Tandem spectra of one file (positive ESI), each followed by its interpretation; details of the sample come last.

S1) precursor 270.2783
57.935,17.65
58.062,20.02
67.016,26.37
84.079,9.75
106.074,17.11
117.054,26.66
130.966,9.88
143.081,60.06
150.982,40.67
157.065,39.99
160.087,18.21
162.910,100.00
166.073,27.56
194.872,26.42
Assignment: Best ion formula, uncertain: C17H36NO+. This scan alone may not settle the call. Much of the strong signal is not assigned to this ion. Observed at 4.9 min.

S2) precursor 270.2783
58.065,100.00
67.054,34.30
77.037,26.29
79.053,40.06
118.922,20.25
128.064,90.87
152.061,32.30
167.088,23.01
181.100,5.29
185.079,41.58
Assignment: Best ion formula, uncertain: C17H36NO+. Much of the strong signal is not assigned to this ion. Observed at 4.9 min.

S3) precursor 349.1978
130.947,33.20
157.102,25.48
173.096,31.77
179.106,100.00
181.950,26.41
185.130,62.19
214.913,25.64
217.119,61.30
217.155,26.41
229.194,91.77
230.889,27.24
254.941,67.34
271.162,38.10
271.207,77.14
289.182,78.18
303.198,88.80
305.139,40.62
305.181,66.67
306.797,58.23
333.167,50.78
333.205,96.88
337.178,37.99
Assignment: Best ion formula, uncertain: C18H30NaO5+. Observed at 5.1 min.

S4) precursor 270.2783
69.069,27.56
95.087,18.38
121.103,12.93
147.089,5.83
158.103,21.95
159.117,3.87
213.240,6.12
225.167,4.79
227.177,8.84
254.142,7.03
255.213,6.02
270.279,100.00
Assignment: Best ion formula, uncertain: C17H36NO+. Observed at 5.0 min.

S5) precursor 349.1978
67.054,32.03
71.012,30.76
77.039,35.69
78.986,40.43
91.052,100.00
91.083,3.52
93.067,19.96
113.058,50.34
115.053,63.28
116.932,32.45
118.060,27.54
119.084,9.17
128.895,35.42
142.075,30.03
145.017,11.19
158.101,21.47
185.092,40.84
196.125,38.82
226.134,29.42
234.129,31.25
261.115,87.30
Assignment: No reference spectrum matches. No formula scored well. Small ions: 77.039 C6H5+, 67.054 C5H7+. Observed at 4.9 min.

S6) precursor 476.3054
89.059,100.00 <C4H9O2+ (piece *CCOCCO)>
90.076,17.42
133.085,51.71 <C6H13O3+ (piece *CCOCCOCCO)>
158.088,15.48
175.095,8.15
177.114,2.94
201.181,15.28
219.125,10.47 <C13H17NO2+•>
253.866,7.62
269.019,24.04
301.913,7.78
340.067,18.91
356.184,6.28
366.301,34.57
459.288,5.74
476.304,10.02 <C20H46NO11+ precursor>
Assignment: Likely decaethylene glycol, OCCOCCOCCOCCOCCOCCOCCOCCOCCOCCO (C20H42O11, [M+NH4]+). Observed at 4.9 min.
Chance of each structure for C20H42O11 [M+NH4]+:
  decaethylene glycol, OCCOCCOCCOCCOCCOCCOCCOCCOCCOCCO, p=0.83
  none of these, p=0.17

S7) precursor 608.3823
87.043,100.00
89.059,95.95 <C4H9O2+>
101.060,24.43 <C5H9O2+>
448.315,20.32
450.894,4.41
Assignment: Best ion formula, uncertain: C26H58NO14+. This scan alone may not settle the call. Observed at 4.9 min.

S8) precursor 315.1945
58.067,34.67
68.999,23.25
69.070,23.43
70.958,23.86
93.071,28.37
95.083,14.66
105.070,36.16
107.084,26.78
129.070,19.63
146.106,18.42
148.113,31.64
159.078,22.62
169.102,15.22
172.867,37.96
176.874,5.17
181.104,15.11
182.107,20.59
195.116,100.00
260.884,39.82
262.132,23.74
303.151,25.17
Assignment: Best ion formula, uncertain: C20H27O3+. Much of the strong signal is not assigned to this ion. Observed at 5.0 min.

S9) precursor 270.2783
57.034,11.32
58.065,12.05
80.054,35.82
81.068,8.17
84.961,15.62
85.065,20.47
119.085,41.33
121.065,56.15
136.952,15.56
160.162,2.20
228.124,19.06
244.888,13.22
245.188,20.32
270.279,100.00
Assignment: Best ion formula, uncertain: C17H36NO+. Observed at 4.9 min.

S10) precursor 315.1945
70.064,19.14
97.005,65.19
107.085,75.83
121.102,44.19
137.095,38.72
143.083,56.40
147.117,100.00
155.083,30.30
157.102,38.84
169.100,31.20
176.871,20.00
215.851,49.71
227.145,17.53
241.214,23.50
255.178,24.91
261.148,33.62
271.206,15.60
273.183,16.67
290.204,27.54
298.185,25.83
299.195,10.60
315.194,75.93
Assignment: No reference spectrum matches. No formula scored well. Mass differences fit CO2 to 271.206. Small ions: 147.117 C11H15+. Observed at 5.0 min.

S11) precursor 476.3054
56.966,82.37
87.044,49.49 <C4H7O2+>
89.060,100.00 <C4H9O2+ (piece *CCOCCO)>
89.081,4.31
172.892,38.65
256.085,19.69
434.759,3.72
Assignment: Likely decaethylene glycol, OCCOCCOCCOCCOCCOCCOCCOCCOCCOCCO (C20H42O11, [M+NH4]+). Observed at 5.0 min.
Chance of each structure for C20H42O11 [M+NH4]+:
  decaethylene glycol, OCCOCCOCCOCCOCCOCCOCCOCCOCCOCCO, p=0.75
  none of these, p=0.25

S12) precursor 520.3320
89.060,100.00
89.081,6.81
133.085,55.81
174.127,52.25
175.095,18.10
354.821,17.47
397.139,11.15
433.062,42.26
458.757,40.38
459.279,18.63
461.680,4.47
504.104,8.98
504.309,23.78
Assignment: Likely undecaethylene glycol, OCCOCCOCCOCCOCCOCCOCCOCCOCCOCCOCCO (C22H46O12, [M+NH4]+). Observed at 5.0 min.

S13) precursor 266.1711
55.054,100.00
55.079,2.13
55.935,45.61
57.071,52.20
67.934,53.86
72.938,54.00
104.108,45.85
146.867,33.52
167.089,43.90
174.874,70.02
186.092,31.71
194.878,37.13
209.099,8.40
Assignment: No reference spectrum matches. No formula scored well. Small ions: 57.071 C4H9+, 55.054 C4H7+. Observed at 5.0 min.

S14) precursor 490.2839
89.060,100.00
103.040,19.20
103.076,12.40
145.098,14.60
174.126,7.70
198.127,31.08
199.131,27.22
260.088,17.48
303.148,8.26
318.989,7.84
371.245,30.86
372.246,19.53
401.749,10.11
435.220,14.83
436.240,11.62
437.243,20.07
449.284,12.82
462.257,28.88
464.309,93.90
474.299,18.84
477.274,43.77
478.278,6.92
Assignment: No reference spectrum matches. No formula scored well. Small ions: 145.098 C6H13N2O2+, 103.076 C5H11O2+, 89.060 C4H9O2+. Commonly read as 89.060 (polyethylene glycol unit), though other structures fit. Observed at 4.9 min.

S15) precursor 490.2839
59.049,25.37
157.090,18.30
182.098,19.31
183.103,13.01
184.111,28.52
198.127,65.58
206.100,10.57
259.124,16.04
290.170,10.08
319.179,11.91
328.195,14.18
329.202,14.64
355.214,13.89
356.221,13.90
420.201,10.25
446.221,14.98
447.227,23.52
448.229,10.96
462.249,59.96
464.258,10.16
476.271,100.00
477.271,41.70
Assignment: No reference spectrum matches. No formula scored well. Small ions: 59.049 C3H7O+. Observed at 5.0 min.

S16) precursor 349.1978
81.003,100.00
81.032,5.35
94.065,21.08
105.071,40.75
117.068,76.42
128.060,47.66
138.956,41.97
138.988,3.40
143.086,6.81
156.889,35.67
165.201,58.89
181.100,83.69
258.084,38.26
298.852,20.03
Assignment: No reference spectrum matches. No formula scored well. Small ions: 143.086 C11H11+, 94.065 C6H8N+. Observed at 5.1 min.

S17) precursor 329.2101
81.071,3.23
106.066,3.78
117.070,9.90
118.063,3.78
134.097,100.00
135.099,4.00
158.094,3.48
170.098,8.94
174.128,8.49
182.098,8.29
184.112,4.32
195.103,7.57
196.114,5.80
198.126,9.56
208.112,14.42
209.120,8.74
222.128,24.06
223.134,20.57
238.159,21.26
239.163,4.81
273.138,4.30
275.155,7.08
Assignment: The ion is C21H29O3+. This scan alone may not settle the call. Much of the strong signal is not assigned to this ion. Observed at 5.0 min.

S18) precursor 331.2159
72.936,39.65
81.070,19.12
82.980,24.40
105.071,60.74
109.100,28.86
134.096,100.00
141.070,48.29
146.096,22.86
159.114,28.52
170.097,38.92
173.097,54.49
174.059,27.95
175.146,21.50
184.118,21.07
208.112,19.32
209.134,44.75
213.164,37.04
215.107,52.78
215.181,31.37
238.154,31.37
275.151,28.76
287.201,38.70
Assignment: Best ion formula, uncertain: C23H27N2+. Much of the strong signal is not assigned to this ion. Observed at 5.1 min.

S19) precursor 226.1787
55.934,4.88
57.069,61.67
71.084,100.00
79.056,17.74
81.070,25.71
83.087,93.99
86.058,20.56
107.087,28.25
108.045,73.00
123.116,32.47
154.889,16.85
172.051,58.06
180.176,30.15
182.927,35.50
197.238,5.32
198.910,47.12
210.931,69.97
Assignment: Best ion formula, uncertain: C13H24NO2+. This scan alone may not settle the call. Much of the strong signal is not assigned to this ion. Observed at 5.0 min.

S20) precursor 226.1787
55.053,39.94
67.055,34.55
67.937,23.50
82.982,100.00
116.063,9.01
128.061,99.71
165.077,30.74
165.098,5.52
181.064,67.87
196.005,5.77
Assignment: Best ion formula, uncertain: C13H24NO2+. This scan alone may not settle the call. Much of the strong signal is not assigned to this ion. Observed at 5.0 min.

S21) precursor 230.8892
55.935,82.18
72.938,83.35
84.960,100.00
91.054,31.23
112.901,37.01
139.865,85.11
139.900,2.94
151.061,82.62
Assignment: Reads as inorganic or metal-containing ion. Observed at 4.9 min.

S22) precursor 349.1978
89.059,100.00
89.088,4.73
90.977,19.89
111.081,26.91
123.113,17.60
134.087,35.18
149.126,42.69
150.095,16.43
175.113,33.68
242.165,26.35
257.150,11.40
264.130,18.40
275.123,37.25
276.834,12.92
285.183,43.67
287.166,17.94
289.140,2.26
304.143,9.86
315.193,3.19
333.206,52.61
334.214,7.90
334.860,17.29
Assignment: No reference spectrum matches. No formula scored well. Mass differences fit CH2O2 + H2O to 285.183. Small ions: 111.081 C7H11O+. Observed at 4.9 min.

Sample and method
Sample origin: Tolypocladium inflatum
Instrument: 6545 Q-TOF LC/MS
Preparation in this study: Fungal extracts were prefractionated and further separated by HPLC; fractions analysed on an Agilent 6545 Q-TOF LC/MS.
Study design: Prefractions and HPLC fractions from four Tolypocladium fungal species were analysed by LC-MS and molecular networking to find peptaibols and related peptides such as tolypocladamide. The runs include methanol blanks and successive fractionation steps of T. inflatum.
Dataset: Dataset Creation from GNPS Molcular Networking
